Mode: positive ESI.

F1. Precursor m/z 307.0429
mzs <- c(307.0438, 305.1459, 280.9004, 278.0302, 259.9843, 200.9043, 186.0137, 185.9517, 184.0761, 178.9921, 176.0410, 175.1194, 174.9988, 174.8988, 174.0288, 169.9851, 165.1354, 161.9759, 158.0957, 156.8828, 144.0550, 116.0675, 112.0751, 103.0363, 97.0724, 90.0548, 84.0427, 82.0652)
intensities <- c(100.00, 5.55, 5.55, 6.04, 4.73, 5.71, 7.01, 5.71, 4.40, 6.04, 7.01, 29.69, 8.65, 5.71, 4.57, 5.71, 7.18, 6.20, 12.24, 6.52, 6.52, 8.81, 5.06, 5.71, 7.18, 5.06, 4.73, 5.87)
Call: By mass alone: 144.0550 C8H6N3+, 90.0548 C3H8NO2+, 82.0652 C5H8N+. No formula scored well. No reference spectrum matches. Observed at 21 s.

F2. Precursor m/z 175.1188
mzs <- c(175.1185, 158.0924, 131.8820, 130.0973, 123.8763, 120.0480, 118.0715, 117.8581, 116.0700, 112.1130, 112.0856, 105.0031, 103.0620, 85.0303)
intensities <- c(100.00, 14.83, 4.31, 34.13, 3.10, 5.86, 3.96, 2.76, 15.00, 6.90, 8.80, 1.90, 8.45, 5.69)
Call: [M+H]+ of C6H14N4O2; probably Arginine, NC(N)=NCCCC(N)C(=O)O or a near isomer. (p = 0.83). Observed at 21 s.
Peak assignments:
- 175.1185 C6H15N4O2+ (precursor)
- 158.0924 C6H12N3O2+
- 130.0973 C5H12N3O+
- 116.0700 C5H10NO2+
Possible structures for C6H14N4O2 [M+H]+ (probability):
- Arginine, NC(N)=NCCCC(N)C(=O)O, p=0.42
- something else, p=0.58

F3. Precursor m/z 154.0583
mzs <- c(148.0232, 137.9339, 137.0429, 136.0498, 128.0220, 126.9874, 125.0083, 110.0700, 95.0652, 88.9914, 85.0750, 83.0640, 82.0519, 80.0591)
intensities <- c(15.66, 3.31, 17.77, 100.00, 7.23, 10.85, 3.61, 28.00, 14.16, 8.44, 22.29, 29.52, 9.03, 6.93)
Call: Ion formula probably C4H9N3NaO2+. A better scan would help confirm this. Observed at 22 s.

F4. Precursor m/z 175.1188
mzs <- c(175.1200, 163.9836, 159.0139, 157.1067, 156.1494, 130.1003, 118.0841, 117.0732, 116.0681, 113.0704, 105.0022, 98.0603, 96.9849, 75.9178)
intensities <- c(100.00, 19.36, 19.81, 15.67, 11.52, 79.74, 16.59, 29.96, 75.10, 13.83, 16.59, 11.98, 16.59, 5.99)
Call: Ion formula probably C6H15N4O2+. Observed at 22 s.

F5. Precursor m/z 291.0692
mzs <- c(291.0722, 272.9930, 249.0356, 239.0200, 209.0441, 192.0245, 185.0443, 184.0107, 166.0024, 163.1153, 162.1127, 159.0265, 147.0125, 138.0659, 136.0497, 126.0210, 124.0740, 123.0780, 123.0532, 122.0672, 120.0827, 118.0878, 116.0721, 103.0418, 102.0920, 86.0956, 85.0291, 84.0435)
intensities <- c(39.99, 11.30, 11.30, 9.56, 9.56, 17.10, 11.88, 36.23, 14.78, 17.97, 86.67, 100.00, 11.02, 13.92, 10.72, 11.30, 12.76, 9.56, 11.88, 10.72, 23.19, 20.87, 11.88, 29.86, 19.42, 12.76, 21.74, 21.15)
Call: Tentatively Inosine, O=c1nc[nH]c2c1ncn2C1OC(CO)C(O)C1O (C10H12N4O5, [M+Na]+). A better scan would help confirm this. (p = 0.69). Observed at 22 s.
Peak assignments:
- 291.0722 C10H12N4NaO5+ (precursor)
- 249.0356 C8H8N3NaO5+•
- 192.0245 C5H5N4NaO3+•
- 138.0659 C6H8N3O+
- 136.0497 C6H6N3O+
- 123.0532 C4H8N2NaO+
- 103.0418 C7H5N+•
- 85.0291 C4H5O2+
- 84.0435 C4H6NO+
Possible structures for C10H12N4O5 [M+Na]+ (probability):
- Inosine, O=c1nc[nH]c2c1ncn2C1OC(CO)C(O)C1O, p=0.69
- Allopurinol riboside, OCC1OC(n2ncc3c(O)ncnc32)C(O)C1O, p=0.04
- something else, p=0.27

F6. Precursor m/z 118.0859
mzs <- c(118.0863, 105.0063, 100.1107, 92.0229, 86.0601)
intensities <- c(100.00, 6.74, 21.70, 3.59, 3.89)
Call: Ion formula probably C5H12NO2+. Possibly formed in the source. Observed at 24 s.

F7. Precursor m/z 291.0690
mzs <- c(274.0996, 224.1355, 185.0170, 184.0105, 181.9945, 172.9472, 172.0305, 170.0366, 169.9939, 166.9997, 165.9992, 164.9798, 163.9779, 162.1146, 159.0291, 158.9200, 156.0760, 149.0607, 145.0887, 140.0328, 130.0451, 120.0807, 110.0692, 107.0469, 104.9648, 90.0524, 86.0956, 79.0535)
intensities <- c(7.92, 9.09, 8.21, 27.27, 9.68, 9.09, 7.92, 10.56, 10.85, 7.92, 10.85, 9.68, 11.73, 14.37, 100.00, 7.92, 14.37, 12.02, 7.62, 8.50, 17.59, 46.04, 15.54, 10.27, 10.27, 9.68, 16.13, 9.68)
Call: Tentatively Inosine, O=c1nc[nH]c2c1ncn2C1OC(CO)C(O)C1O (C10H12N4O5, [M+Na]+). Likely class: Purine nucleosides. A better scan would help confirm this. (p = 0.68). Observed at 25 s.
Peak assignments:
- 185.0170 C4H6N2NaO5+
- 165.9992 C4H3N2NaO4+•
- 156.0760 C6H10N3O2+
- 120.0807 C8H10N+
- 107.0469 C5H8NaO+
- 79.0535 C6H7+
Possible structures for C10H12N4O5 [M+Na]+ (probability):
- Inosine, O=c1nc[nH]c2c1ncn2C1OC(CO)C(O)C1O, p=0.68
- Allopurinol riboside, OCC1OC(n2ncc3c(O)ncnc32)C(O)C1O, p=0.04
- something else, p=0.28

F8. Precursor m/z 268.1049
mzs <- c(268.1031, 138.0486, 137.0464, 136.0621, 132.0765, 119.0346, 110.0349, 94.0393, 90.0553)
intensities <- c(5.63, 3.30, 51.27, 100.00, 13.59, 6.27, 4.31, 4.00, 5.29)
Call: [M+H]+ of C10H13N5O4, probably Adenosine, Nc1ncnc2c1ncn2C1OC(CO)C(O)C1O. (p = 0.81). Observed at 26 s.
Peak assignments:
- 268.1031 C10H14N5O4+ (precursor)
- 137.0464 C5H5N4O+
- 136.0621 C5H6N5+ protonated adenine
- 132.0765 C4H10N3O2+
- 110.0349 C4H4N3O+
- 90.0553 C3H8NO2+
Possible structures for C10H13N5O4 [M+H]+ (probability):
- Adenosine, Nc1ncnc2c1ncn2C1OC(CO)C(O)C1O, p=0.81
- something else, p=0.19

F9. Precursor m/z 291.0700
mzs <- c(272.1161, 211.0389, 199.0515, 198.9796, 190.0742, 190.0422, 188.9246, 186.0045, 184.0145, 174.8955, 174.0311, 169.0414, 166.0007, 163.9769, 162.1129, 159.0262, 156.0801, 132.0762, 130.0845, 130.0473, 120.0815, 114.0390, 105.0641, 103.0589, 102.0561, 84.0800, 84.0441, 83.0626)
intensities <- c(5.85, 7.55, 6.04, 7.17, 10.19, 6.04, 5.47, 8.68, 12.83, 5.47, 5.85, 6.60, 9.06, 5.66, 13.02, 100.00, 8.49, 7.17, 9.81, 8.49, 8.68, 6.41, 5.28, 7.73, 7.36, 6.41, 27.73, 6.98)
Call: Tentatively Inosine, O=c1nc[nH]c2c1ncn2C1OC(CO)C(O)C1O (C10H12N4O5, [M+Na]+). A better scan would help confirm this. (p = 0.69). Observed at 26 s.
Peak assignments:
- 159.0262 C4H8NaO5+
- 132.0762 C4H10N3O2+
- 120.0815 C8H10N+
- 84.0800 C5H10N+
- 84.0441 C4H6NO+
Possible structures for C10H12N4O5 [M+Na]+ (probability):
- Inosine, O=c1nc[nH]c2c1ncn2C1OC(CO)C(O)C1O, p=0.69
- Allopurinol riboside, OCC1OC(n2ncc3c(O)ncnc32)C(O)C1O, p=0.04
- something else, p=0.27

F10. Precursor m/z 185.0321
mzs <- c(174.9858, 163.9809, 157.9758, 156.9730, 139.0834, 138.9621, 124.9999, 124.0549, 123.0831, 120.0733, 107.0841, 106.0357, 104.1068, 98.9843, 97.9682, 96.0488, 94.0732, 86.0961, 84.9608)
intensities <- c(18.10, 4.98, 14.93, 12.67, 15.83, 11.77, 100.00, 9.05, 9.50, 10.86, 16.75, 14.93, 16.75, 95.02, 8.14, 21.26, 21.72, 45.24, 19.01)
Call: Ion formula probably C5H10KN2O3+. This ion alone may not settle the call. Observed at 26 s.

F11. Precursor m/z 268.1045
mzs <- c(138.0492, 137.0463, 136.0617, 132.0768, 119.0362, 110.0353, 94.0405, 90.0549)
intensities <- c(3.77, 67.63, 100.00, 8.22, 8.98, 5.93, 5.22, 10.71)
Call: [M+H]+ of C10H13N5O4, probably Adenosine, Nc1ncnc2c1ncn2C1OC(CO)C(O)C1O. (p = 0.81). Observed at 27 s.
Peak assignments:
- 137.0463 C5H5N4O+
- 136.0617 C5H6N5+ protonated adenine
- 132.0768 C4H10N3O2+
- 110.0353 C4H4N3O+
- 94.0405 C4H4N3+
- 90.0549 C3H8NO2+
Possible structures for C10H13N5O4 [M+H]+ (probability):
- Adenosine, Nc1ncnc2c1ncn2C1OC(CO)C(O)C1O, p=0.81
- something else, p=0.19

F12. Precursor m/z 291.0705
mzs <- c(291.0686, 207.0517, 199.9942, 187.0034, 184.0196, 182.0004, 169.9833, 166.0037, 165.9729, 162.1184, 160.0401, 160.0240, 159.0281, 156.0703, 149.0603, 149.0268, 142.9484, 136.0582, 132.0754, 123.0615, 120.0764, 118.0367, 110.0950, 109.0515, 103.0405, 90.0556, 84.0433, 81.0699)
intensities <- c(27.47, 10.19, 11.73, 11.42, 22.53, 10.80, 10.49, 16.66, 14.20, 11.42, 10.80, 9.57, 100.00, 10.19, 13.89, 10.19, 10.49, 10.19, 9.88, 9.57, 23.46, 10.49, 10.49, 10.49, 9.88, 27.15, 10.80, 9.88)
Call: Tentatively Inosine, O=c1nc[nH]c2c1ncn2C1OC(CO)C(O)C1O (C10H12N4O5, [M+Na]+). A better scan would help confirm this. (p = 0.64). Observed at 27 s.
Peak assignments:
- 291.0686 C10H12N4NaO5+ (precursor)
- 207.0517 C8H7N4O3+
- 169.9833 C4N3O5+
- 160.0401 C9H6NO2+
- 160.0240 C5H6NO5+
- 159.0281 C5H4N4NaO+
- 118.0367 C4H5N3Na+
- 109.0515 C4H5N4+
- 90.0556 C3H8NO2+
- 81.0699 C6H9+
Possible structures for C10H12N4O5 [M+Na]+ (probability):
- Inosine, O=c1nc[nH]c2c1ncn2C1OC(CO)C(O)C1O, p=0.64
- Allopurinol riboside, OCC1OC(n2ncc3c(O)ncnc32)C(O)C1O, p=0.03
- something else, p=0.33

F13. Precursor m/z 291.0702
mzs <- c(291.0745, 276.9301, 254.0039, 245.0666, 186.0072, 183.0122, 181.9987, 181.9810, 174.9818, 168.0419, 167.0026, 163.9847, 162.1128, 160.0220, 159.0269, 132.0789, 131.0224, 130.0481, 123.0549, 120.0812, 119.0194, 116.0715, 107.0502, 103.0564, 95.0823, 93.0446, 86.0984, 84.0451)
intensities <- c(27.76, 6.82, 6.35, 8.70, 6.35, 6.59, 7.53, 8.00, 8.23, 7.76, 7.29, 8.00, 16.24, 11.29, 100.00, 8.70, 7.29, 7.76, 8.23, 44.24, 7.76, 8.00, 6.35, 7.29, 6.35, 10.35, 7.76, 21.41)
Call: Tentatively Inosine, O=c1nc[nH]c2c1ncn2C1OC(CO)C(O)C1O (C10H12N4O5, [M+Na]+). A better scan would help confirm this. (p = 0.66). Observed at 28 s.
Peak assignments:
- 181.9810 C3HN3NaO5+
- 168.0419 C9H7NNaO+
- 160.0220 C3H7NNaO5+
- 132.0789 C7H11NNa+
- 131.0224 C5H4N2NaO+
- 123.0549 C6H7N2O+
- 120.0812 C8H10N+
- 116.0715 C5H10NO2+
- 93.0446 C5H5N2+
- 84.0451 C4H6NO+
Possible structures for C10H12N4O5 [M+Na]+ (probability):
- Inosine, O=c1nc[nH]c2c1ncn2C1OC(CO)C(O)C1O, p=0.66
- Allopurinol riboside, OCC1OC(n2ncc3c(O)ncnc32)C(O)C1O, p=0.03
- something else, p=0.31

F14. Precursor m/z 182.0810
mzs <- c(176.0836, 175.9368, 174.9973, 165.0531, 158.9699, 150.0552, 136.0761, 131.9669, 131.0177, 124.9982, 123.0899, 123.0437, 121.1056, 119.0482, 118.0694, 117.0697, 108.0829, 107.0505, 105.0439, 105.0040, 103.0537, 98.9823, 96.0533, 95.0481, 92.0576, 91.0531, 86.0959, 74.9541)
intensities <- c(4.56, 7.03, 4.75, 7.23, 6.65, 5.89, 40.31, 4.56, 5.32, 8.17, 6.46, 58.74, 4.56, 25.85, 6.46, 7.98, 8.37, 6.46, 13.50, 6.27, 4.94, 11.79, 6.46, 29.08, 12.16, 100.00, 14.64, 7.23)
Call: [M+H]+ of C9H11NO3, probably Tyrosine, NC(Cc1ccc(O)cc1)C(=O)O. Likely class: Carboxylic acids and derivatives. (p = 0.85). Observed at 28 s.
Peak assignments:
- 150.0552 C8H8NO2+
- 136.0761 C8H10NO+ tyrosine immonium
- 123.0437 C7H7O2+
- 119.0482 C8H7O+
- 103.0537 C8H7+
- 95.0481 C6H7O+ from *c1ccc(O)cc1
- 91.0531 C7H7+ benzyl/tropylium
Possible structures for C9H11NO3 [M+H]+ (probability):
- Tyrosine, NC(Cc1ccc(O)cc1)C(=O)O, p=0.85
- something else, p=0.15

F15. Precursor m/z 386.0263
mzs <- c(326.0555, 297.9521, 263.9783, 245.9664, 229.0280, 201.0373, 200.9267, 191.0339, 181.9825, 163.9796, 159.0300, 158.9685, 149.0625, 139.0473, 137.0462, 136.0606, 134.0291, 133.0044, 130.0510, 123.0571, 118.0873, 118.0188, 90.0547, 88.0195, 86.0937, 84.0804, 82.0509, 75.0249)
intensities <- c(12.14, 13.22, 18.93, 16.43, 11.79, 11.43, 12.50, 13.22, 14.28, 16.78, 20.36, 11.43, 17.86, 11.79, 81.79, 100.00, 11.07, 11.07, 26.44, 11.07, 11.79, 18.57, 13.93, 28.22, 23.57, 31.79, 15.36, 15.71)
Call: By mass alone: 90.0547 C3H8NO2+, 84.0804 C5H10N+. No formula scored well. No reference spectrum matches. Observed at 30 s.

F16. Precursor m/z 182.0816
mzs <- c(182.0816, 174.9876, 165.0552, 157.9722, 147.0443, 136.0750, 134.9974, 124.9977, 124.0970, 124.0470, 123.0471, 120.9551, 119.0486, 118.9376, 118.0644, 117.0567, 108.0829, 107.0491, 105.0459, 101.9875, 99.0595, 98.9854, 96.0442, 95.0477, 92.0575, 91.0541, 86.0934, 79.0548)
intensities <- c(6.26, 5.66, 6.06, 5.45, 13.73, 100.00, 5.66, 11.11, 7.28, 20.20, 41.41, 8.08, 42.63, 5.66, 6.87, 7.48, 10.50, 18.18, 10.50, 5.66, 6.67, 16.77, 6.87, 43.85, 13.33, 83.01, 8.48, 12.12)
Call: [M+H]+ of C9H11NO3, probably Tyrosine, NC(Cc1ccc(O)cc1)C(=O)O. Likely class: Carboxylic acids and derivatives. (p = 0.87). Observed at 30 s.
Peak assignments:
- 182.0816 C9H12NO3+ (precursor)
- 165.0552 C9H9O3+
- 147.0443 C9H7O2+
- 136.0750 C8H10NO+ tyrosine immonium
- 119.0486 C8H7O+
- 118.0644 C8H8N+
- 107.0491 C7H7O+ hydroxybenzyl
- 96.0442 C5H6NO+
- 91.0541 C7H7+ benzyl/tropylium
- 79.0548 C6H7+
Possible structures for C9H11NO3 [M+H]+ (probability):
- Tyrosine, NC(Cc1ccc(O)cc1)C(=O)O, p=0.87
- something else, p=0.13

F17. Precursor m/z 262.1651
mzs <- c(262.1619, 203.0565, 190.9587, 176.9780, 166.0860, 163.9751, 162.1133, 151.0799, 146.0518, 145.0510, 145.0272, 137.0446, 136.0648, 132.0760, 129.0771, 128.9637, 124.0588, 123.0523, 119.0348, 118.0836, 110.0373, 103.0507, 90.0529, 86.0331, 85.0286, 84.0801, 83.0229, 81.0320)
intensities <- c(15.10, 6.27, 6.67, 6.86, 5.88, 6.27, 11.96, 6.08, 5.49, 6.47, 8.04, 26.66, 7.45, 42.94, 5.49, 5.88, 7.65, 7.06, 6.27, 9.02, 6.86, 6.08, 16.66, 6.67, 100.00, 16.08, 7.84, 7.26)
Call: C12H24NO5+; most likely C12H23NO5 as [M+H]+. No structure assigned. A better scan would help confirm this. (p = 0.80). Observed at 31 s.
Peak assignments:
- 262.1619 C12H24NO5+ (precursor)
- 166.0860 C9H12NO2+
- 162.1133 C7H16NO3+
- 137.0446 C4H9O5+
- 119.0348 C4H7O4+
- 85.0286 C4H5O2+
- 84.0801 C5H10N+

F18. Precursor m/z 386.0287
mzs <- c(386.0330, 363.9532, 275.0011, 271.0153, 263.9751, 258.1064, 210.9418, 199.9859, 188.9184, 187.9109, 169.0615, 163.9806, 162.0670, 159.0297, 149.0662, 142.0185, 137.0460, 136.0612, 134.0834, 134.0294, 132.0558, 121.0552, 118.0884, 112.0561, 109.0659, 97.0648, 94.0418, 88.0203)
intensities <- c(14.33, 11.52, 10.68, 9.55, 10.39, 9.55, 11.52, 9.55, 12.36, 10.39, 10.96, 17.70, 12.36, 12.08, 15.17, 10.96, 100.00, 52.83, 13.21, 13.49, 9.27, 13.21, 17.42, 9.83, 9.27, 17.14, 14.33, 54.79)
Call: Formula candidates: C13H12N3O9S+, score 0.46. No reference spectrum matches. Observed at 32 s.

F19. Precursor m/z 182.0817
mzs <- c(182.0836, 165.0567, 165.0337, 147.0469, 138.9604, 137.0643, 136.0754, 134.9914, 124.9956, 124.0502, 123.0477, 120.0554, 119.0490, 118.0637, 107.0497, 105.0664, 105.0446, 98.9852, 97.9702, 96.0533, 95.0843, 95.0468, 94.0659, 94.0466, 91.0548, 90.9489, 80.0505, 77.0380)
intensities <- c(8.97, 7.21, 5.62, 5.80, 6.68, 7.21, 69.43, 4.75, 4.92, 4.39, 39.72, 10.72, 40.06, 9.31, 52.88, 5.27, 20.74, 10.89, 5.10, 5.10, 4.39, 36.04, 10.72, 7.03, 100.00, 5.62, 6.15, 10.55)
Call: [M+H]+ of C9H11NO3, probably Tyrosine, NC(Cc1ccc(O)cc1)C(=O)O. A better scan would help confirm this. (p = 0.85). Observed at 32 s.
Peak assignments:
- 136.0754 C8H10NO+ tyrosine immonium
- 119.0490 C8H7O+
- 107.0497 C7H7O+ hydroxybenzyl
- 95.0843 C7H11+
- 94.0659 C6H8N+
- 91.0548 C7H7+ benzyl/tropylium
- 80.0505 C5H6N+
- 77.0380 C6H5+ phenyl
Possible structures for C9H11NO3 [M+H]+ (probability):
- Tyrosine, NC(Cc1ccc(O)cc1)C(=O)O, p=0.85
- something else, p=0.15

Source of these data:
Species: Mus musculus
Instrument: maXis
Study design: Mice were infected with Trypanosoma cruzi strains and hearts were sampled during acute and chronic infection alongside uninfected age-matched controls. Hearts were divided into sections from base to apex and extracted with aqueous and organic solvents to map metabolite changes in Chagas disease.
Health: uninfected control
Material: heart tissue
Data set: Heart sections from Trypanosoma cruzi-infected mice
